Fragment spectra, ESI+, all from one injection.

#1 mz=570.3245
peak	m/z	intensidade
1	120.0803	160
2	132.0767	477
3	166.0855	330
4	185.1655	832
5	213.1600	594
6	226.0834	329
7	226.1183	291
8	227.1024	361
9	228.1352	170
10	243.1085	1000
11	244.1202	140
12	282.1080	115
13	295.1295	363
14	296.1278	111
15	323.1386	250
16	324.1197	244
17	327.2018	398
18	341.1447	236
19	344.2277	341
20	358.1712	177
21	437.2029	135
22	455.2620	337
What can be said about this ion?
No confident match or formula. Elutes at 92 s.

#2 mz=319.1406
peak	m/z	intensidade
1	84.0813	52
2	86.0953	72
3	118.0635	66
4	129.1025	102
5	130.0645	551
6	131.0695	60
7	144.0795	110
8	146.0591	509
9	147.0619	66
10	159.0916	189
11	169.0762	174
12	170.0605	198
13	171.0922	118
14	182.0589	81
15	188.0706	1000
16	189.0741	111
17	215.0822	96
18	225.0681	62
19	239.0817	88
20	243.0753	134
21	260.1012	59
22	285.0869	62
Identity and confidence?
Likely Asn-Trp, NC(=O)CC(N)C(=O)NC(Cc1c[nH]c2ccccc12)C(=O)O or a close isomer (C15H18N4O4, [M+H]+). Elutes at 93 s.
Possible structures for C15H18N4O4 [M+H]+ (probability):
- Asn-Trp, NC(=O)CC(N)C(=O)NC(Cc1c[nH]c2ccccc12)C(=O)O: 74%
- something else: 26%
Fragment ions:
- m/z 84.0813 C5H10N+
- m/z 86.0953 C5H12N+
- m/z 118.0635 C8H8N+
- m/z 129.1025 C6H13N2O+
- m/z 130.0645 C9H8N+
- m/z 144.0795 C10H10N+
- m/z 146.0591 C9H8NO+
- m/z 159.0916 C10H11N2+
- m/z 169.0762 C11H9N2+
- m/z 170.0605 C11H8NO+
- m/z 171.0922 C11H11N2+
- m/z 182.0589 C12H8NO+
- m/z 188.0706 C11H10NO2+
- m/z 215.0822 C12H11N2O2+
- m/z 225.0681 C13H9N2O2+ (loss of C2H10N2O2)
- m/z 239.0817 C14H11N2O2+ (loss of CH8N2O2)
- m/z 243.0753 C13H11N2O3+ (loss of C2H8N2O)
- m/z 260.1012 C13H14N3O3+ (loss of C2H5NO)

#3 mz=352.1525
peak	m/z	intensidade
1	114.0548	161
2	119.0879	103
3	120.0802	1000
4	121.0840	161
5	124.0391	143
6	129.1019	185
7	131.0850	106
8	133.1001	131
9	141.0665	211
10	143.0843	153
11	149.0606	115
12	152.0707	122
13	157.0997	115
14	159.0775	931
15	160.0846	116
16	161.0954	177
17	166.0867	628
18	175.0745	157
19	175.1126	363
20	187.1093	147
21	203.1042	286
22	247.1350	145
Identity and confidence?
Tentatively Asp-Ala-Phe, CC(NC(=O)C(N)CC(=O)O)C(=O)NC(Cc1ccccc1)C(=O)O or a related isomer (C16H21N3O6, [M+H]+). This scan alone may not settle the call. Elutes at 97 s.
Possible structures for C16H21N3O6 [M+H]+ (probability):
- Asp-Ala-Phe, CC(NC(=O)C(N)CC(=O)O)C(=O)NC(Cc1ccccc1)C(=O)O: 67%
- something else: 33%
Fragment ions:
- m/z 114.0548 C5H8NO2+
- m/z 120.0802 C8H10N+
- m/z 124.0391 C6H6NO2+
- m/z 129.1019 C6H13N2O+
- m/z 131.0850 C10H11+
- m/z 133.1001 C10H13+
- m/z 141.0665 C6H9N2O2+
- m/z 143.0843 C11H11+
- m/z 149.0606 C9H9O2+
- m/z 152.0707 C8H10NO2+
- m/z 157.0997 C12H13+
- m/z 159.0775 C6H11N2O3+
- m/z 161.0954 C11H13O+
- m/z 166.0867 C9H12NO2+
- m/z 175.0745 C11H11O2+
- m/z 175.1126 C12H15O+
- m/z 247.1350 C15H19O3+

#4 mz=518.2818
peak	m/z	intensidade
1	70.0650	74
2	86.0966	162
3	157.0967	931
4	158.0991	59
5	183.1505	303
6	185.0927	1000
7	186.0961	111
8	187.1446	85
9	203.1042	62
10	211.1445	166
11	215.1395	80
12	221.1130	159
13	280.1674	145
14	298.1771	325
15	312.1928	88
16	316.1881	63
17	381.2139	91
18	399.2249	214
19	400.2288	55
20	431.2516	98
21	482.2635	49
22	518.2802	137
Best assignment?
By mass alone: 86.0966 C5H12N+, 70.0650 C4H8N+. Elutes at 99 s.

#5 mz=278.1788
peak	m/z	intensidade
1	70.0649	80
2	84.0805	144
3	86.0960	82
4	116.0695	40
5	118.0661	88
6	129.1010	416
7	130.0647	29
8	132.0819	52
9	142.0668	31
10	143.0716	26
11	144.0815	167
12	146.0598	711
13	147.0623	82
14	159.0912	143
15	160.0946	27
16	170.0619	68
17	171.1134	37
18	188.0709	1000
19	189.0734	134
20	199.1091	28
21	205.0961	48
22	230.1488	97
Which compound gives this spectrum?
By mass alone: 86.0960 C5H12N+, 84.0805 C5H10N+, 70.0649 C4H8N+. Elutes at 102 s.

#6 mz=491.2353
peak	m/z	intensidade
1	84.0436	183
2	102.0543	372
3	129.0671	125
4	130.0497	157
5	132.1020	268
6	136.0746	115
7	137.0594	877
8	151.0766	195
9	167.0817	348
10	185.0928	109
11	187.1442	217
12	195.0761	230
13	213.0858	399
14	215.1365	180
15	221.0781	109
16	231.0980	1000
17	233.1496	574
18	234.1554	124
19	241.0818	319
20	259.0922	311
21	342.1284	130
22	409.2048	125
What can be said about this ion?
By mass alone: 102.0543 C4H8NO2+. Elutes at 103 s.

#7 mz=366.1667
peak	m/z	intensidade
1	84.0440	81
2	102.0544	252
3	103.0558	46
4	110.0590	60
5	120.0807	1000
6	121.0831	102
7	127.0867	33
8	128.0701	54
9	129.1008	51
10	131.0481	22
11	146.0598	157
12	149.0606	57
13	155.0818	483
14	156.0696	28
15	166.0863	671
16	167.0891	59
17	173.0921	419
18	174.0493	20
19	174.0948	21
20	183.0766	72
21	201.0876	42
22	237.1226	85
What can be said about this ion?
Tentatively Glu-Ala-Phe, CC(NC(=O)C(N)CCC(=O)O)C(=O)NC(Cc1ccccc1)C(=O)O or a related isomer (C17H23N3O6, [M+H]+). Elutes at 104 s.
Possible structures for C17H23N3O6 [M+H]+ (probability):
- Glu-Ala-Phe, CC(NC(=O)C(N)CCC(=O)O)C(=O)NC(Cc1ccccc1)C(=O)O: 19%
- Ala-Glu-Phe, CC(N)C(=O)NC(CCC(=O)O)C(=O)NC(Cc1ccccc1)C(=O)O: 9%
- something else: 72%
Fragment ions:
- m/z 84.0440 C4H6NO+
- m/z 102.0544 C4H8NO2+
- m/z 110.0590 C6H8NO+
- m/z 120.0807 C8H10N+
- m/z 128.0701 C6H10NO2+
- m/z 129.1008 C6H13N2O+
- m/z 146.0598 C9H8NO+
- m/z 149.0606 C9H9O2+
- m/z 155.0818 C7H11N2O2+
- m/z 166.0863 C9H12NO2+
- m/z 173.0921 C7H13N2O3+
- m/z 183.0766 C8H11N2O3+
- m/z 201.0876 C8H13N2O4+
- m/z 237.1226 C12H17N2O3+

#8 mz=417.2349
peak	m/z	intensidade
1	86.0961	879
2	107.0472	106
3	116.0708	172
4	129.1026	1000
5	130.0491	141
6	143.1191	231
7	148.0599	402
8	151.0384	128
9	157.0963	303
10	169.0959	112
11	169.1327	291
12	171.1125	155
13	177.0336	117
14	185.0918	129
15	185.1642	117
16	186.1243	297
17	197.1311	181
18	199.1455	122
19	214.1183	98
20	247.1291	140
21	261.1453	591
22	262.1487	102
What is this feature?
Ion C18H33N4O7+, likely [M+H]+ of C18H32N4O7; structure open. This scan alone may not settle the call. Elutes at 107 s.
Fragment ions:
- m/z 86.0961 C5H12N+
- m/z 116.0708 C5H10NO2+
- m/z 129.1026 C6H13N2O+
- m/z 130.0491 C5H8NO3+
- m/z 143.1191 C7H15N2O+
- m/z 148.0599 C5H10NO4+
- m/z 151.0384 C8H7O3+
- m/z 157.0963 C7H13N2O2+
- m/z 169.0959 C8H13N2O2+
- m/z 169.1327 C9H17N2O+
- m/z 171.1125 C8H15N2O2+
- m/z 185.0918 C8H13N2O3+
- m/z 185.1642 C10H21N2O+
- m/z 186.1243 C8H16N3O2+
- m/z 197.1311 C15H17+
- m/z 214.1183 C9H16N3O3+
- m/z 247.1291 C10H19N2O5+

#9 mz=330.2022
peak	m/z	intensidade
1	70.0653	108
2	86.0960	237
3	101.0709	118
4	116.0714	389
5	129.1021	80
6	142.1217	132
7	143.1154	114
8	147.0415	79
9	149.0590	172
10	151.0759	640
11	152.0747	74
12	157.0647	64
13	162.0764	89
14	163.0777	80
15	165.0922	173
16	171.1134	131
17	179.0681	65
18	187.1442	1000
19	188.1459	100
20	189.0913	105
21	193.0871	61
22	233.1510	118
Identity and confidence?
Tentative composition C15H28N3O5+. Likely class: Carboxylic acids and derivatives. Elutes at 108 s.
Possible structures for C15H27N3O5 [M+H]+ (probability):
- Ile-Thr-Pro, CCC(C)C(N)C(=O)NC(C(=O)N1CCCC1C(=O)O)C(C)O: 15%
- Thr-Ile-Pro, CCC(C)C(NC(=O)C(N)C(C)O)C(=O)N1CCCC1C(=O)O: 10%
- Thr-Leu-Pro, CC(C)CC(NC(=O)C(N)C(C)O)C(=O)N1CCCC1C(=O)O: 5%
- Leu-Thr-Pro, CC(C)CC(N)C(=O)NC(C(=O)N1CCCC1C(=O)O)C(C)O: 4%
- something else: 66%
Fragment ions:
- m/z 70.0653 C4H8N+
- m/z 86.0960 C5H12N+
- m/z 101.0709 C4H9N2O+
- m/z 116.0714 C5H10NO2+
- m/z 129.1021 C6H13N2O+
- m/z 142.1217 C8H16NO+
- m/z 147.0415 C4H7N2O4+
- m/z 149.0590 C9H9O2+
- m/z 151.0759 C9H11O2+
- m/z 157.0647 C11H9O+
- m/z 162.0764 C6H12NO4+
- m/z 165.0922 C10H13O2+
- m/z 171.1134 C8H15N2O2+
- m/z 187.1442 C9H19N2O2+
- m/z 189.0913 C12H13O2+
- m/z 233.1510 C10H21N2O4+ (loss of C5H7NO)

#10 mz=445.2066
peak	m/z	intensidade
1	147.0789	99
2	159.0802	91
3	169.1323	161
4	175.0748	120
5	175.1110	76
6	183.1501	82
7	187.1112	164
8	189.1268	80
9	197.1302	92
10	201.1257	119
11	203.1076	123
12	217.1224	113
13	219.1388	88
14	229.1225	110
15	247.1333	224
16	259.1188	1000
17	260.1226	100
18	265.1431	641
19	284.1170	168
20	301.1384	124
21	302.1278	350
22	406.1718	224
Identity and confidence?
Tentatively dihydrophaseic acid 4-O-glucoside, CC(C=CC1(O)C2(C)COC1(C)CC(OC1OC(CO)C(O)C(O)C1O)C2)=CC(=O)O or a related isomer (C21H32O10, [M+H]+). Elutes at 120 s.
Possible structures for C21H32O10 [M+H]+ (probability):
- dihydrophaseic acid 4-O-glucoside, CC(C=CC1(O)C2(C)COC1(C)CC(OC1OC(CO)C(O)C(O)C1O)C2)=CC(=O)O: 24%
- something else: 76%
Fragment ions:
- m/z 147.0789 C10H11O+
- m/z 159.0802 C11H11O+
- m/z 175.0748 C11H11O2+
- m/z 175.1110 C12H15O+
- m/z 187.1112 C13H15O+
- m/z 189.1268 C13H17O+
- m/z 197.1302 C15H17+
- m/z 201.1257 C14H17O+
- m/z 203.1076 C13H15O2+
- m/z 217.1224 C14H17O2+
- m/z 219.1388 C14H19O2+
- m/z 229.1225 C15H17O2+
- m/z 247.1333 C15H19O3+
- m/z 259.1188 C12H19O6+
- m/z 265.1431 C15H21O4+

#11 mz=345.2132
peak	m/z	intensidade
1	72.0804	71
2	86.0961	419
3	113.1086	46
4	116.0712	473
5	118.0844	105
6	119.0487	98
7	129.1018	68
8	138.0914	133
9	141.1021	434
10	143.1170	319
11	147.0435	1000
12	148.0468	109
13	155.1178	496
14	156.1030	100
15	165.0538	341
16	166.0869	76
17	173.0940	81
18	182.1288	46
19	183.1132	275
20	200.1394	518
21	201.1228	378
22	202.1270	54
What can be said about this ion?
By mass alone: 118.0844 C5H12NO2+, 116.0712 C5H10NO2+, 86.0961 C5H12N+, 72.0804 C4H10N+. Often a marker: 86.0961 (leucine or isoleucine immonium); isomers are possible. Elutes at 123 s.

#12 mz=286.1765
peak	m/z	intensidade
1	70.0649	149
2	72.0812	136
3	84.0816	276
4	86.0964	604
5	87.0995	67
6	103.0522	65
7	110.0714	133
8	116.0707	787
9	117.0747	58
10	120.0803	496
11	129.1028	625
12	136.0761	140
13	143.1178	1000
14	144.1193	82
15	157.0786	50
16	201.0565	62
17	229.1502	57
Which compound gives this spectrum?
Tentatively Gly-Ile-Pro, CCC(C)C(NC(=O)CN)C(=O)N1CCCC1C(=O)O or a related isomer (C13H23N3O4, [M+H]+). Elutes at 129 s.
Possible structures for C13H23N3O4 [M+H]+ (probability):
- Gly-Ile-Pro, CCC(C)C(NC(=O)CN)C(=O)N1CCCC1C(=O)O: 30%
- Gly-Leu-Pro, CC(C)CC(NC(=O)CN)C(=O)N1CCCC1C(=O)O: 7%
- something else: 63%
Fragment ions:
- m/z 70.0649 C4H8N+
- m/z 72.0812 C4H10N+
- m/z 84.0816 C5H10N+
- m/z 86.0964 C5H12N+
- m/z 103.0522 C8H7+
- m/z 110.0714 C5H8N3+
- m/z 116.0707 C5H10NO2+
- m/z 120.0803 C8H10N+
- m/z 129.1028 C6H13N2O+
- m/z 136.0761 C8H10NO+
- m/z 143.1178 C7H15N2O+

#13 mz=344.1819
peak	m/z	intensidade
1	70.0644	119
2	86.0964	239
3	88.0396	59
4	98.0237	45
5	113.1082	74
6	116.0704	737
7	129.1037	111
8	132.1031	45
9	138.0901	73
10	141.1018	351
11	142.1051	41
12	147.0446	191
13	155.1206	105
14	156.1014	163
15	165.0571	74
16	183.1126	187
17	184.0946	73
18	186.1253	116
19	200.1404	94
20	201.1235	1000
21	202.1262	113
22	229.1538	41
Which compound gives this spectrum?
Tentatively Asp-Ile-Pro, CCC(C)C(NC(=O)C(N)CC(=O)O)C(=O)N1CCCC1C(=O)O or a related isomer (C15H25N3O6, [M+H]+). Elutes at 132 s.
Possible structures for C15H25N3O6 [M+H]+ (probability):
- Asp-Ile-Pro, CCC(C)C(NC(=O)C(N)CC(=O)O)C(=O)N1CCCC1C(=O)O: 38%
- Asp-Leu-Pro, CC(C)CC(NC(=O)C(N)CC(=O)O)C(=O)N1CCCC1C(=O)O: 4%
- something else: 58%
Fragment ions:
- m/z 70.0644 C4H8N+
- m/z 86.0964 C5H12N+
- m/z 88.0396 C3H6NO2+
- m/z 98.0237 C4H4NO2+
- m/z 113.1082 C6H13N2+
- m/z 116.0704 C5H10NO2+
- m/z 129.1037 C6H13N2O+
- m/z 132.1031 C6H14NO2+
- m/z 138.0901 C8H12NO+
- m/z 141.1018 C7H13N2O+
- m/z 147.0446 C9H7O2+
- m/z 156.1014 C8H14NO2+
- m/z 183.1126 C9H15N2O2+
- m/z 201.1235 C9H17N2O3+
- m/z 229.1538 C11H21N2O3+

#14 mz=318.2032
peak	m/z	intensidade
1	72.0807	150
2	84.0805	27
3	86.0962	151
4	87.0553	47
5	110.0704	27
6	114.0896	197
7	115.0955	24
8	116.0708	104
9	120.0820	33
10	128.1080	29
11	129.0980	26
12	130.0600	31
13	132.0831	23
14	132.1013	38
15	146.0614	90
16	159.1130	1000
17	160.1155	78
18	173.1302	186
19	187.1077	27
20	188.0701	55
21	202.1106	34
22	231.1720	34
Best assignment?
Tentatively Ser-Val-Leu, CC(C)CC(NC(=O)C(NC(=O)C(N)CO)C(C)C)C(=O)O or a related isomer (C14H27N3O5, [M+H]+). Elutes at 136 s.
Possible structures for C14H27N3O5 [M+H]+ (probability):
- Ser-Val-Ile, CCC(C)C(NC(=O)C(NC(=O)C(N)CO)C(C)C)C(=O)O: 20%
- Ser-Val-Leu, CC(C)CC(NC(=O)C(NC(=O)C(N)CO)C(C)C)C(=O)O: 15%
- Ser-Leu-Val, CC(C)CC(NC(=O)C(N)CO)C(=O)NC(C(=O)O)C(C)C: 7%
- something else: 58%
Fragment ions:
- m/z 72.0807 C4H10N+
- m/z 86.0962 C5H12N+
- m/z 87.0553 C3H7N2O+
- m/z 114.0896 C6H12NO+
- m/z 116.0708 C5H10NO2+
- m/z 146.0614 C9H8NO+
- m/z 159.1130 C7H15N2O2+

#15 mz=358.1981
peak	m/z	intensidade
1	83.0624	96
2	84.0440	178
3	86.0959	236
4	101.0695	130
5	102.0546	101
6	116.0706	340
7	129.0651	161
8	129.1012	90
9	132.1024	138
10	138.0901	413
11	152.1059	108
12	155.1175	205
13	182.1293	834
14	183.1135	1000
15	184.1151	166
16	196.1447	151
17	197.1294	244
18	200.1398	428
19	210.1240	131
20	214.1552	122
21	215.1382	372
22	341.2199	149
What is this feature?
Ion C16H28N3O6+, likely [M+H]+ of C16H27N3O6; structure open. This scan alone may not settle the call. Elutes at 137 s.
Possible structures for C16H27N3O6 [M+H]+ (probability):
- Glu-Leu-Pro, CC(C)CC(NC(=O)C(N)CCC(=O)O)C(=O)N1CCCC1C(=O)O: 13%
- Glu-Ile-Pro, CCC(C)C(NC(=O)C(N)CCC(=O)O)C(=O)N1CCCC1C(=O)O: 4%
- something else: 83%
Fragment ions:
- m/z 84.0440 C4H6NO+
- m/z 86.0959 C5H12N+
- m/z 101.0695 C4H9N2O+
- m/z 102.0546 C4H8NO2+
- m/z 116.0706 C5H10NO2+
- m/z 129.0651 C5H9N2O2+
- m/z 129.1012 C6H13N2O+
- m/z 132.1024 C6H14NO2+
- m/z 138.0901 C8H12NO+
- m/z 152.1059 C9H14NO+
- m/z 155.1175 C8H15N2O+
- m/z 182.1293 C9H16N3O+
- m/z 183.1135 C9H15N2O2+
- m/z 196.1447 C10H18N3O+
- m/z 197.1294 C10H17N2O2+
- m/z 200.1398 C9H18N3O2+
- m/z 210.1240 C10H16N3O2+
- m/z 214.1552 C10H20N3O2+
- m/z 215.1382 C10H19N2O3+

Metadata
Source given for the study: food metagenome
Mass spectrometer: maXis
Material: food
Method: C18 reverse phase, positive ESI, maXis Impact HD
Extract: ethanol-water
Dataset: GFOP - Food - Plate1-26;28
